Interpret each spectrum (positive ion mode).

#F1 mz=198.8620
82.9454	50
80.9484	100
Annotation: Reads as inorganic or metal-containing ion.

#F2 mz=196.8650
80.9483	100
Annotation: Reads as inorganic or metal-containing ion. A better scan would help confirm this.

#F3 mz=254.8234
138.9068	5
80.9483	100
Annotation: Reads as salt cluster ion (Cl4Na5+).

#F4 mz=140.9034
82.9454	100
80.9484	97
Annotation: [M+Na]+ of CHCl3, probably Chloroform, ClC(Cl)Cl.
Candidates for CHCl3 [M+Na]+, with the chance of each: 0.80 Chloroform, ClC(Cl)Cl; 0.20 something else
Assigned peaks: 82.9454 CHCl2+ (ClNa lost)

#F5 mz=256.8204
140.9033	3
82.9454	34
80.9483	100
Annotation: Reads as inorganic or metal-containing ion.

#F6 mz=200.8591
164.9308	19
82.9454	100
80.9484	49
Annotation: Reads as inorganic or metal-containing ion.

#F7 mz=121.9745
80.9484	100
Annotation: Reads as inorganic or metal-containing ion. A better scan would help confirm this.

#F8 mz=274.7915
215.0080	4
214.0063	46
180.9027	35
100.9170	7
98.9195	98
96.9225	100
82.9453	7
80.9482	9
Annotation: Reads as inorganic or metal-containing ion.

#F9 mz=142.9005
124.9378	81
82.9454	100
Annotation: Tentative composition CHCl3Na+. What was isolated is the M+2 isotope of that ion.

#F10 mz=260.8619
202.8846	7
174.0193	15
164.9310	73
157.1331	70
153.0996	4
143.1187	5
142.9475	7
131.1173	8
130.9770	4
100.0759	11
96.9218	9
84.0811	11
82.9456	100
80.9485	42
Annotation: Reads as inorganic or metal-containing ion.

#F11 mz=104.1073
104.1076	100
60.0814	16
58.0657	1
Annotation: [M]+ of C5H14NO, probably Choline, C[N+](C)(C)CCO. Class: Organonitrogen compounds.
Candidates for C5H14NO [M]+, with the chance of each: 0.78 Choline, C[N+](C)(C)CCO; 0.22 something else
Assigned peaks: 58.0657 C3H8N+ dimethyliminium; 60.0814 C3H10N+ protonated trimethylamine; 104.1076 C5H14NO+ precursor

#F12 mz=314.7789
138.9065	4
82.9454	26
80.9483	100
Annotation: Reads as inorganic or metal-containing ion.

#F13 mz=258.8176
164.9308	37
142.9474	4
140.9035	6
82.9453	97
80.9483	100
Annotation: Reads as inorganic or metal-containing ion.

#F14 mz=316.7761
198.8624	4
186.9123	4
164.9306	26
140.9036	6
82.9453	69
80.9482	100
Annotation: Reads as inorganic or metal-containing ion.

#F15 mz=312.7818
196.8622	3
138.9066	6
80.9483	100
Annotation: Reads as inorganic or metal-containing ion.

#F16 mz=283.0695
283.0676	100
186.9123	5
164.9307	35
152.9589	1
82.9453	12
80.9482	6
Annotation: Reads as inorganic or metal-containing ion.

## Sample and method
Organism listed for the study: Rattus norvegicus
Instrument: Thermo Q Exactive HF-X Orbitrap
Method: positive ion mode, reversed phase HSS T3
This injection: material: Rat H9C2 cell line; chromatography: Reversed phase; ACQUITY UPLC HSS T3 (100 x 2.1mm,1.8um)
Dataset: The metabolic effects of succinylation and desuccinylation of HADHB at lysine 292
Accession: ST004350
